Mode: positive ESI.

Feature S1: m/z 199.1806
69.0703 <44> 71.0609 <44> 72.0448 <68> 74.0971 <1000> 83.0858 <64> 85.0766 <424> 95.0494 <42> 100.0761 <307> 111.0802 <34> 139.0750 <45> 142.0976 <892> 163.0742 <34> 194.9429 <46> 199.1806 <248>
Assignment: Likely formula C11H22N2O ([M+H]+, ion C11H23N2O+). Observed at 1.5 min.
Fragment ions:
- 69.0703 C5H9+
- 71.0609 C3H7N2+
- 72.0448 C3H6NO+
- 74.0971 C4H12N+
- 83.0858 C6H11+
- 85.0766 C4H9N2+
- 95.0494 C6H7O+
- 100.0761 C5H10NO+ (C6H13N lost)
- 199.1806 C11H23N2O+ (precursor)
Possible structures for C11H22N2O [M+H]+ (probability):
- 3-cyclohexyl-1,1-diethylurea, CCN(CC)C(=O)NC1CCCCC1, p=0.48
- not listed, p=0.52

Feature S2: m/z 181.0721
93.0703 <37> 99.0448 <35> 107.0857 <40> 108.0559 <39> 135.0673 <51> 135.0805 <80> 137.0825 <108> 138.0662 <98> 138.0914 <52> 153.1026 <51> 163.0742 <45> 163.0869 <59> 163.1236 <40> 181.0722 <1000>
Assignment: Tentatively Theobromine, Cn1cnc2c1c(=O)[nH]c(=O)n2C (C7H8N4O2, [M+H]+). Observed at 1.5 min.

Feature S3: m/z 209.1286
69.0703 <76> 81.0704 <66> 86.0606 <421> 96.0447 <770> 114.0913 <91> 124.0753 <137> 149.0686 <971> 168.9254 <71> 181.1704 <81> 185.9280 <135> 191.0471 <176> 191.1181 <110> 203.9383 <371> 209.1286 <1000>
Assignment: Ion formula probably C11H17N2O2+. Another ion of the same compound would help confirm this. Observed at 1.5 min.

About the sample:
Source given for the study: environmental samples
Mass spectrometer: Q Exactive HF
Preparation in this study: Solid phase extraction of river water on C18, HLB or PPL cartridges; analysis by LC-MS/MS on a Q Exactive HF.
Material: river water dissolved organic matter
Extract: PPL solid phase extraction
Dataset: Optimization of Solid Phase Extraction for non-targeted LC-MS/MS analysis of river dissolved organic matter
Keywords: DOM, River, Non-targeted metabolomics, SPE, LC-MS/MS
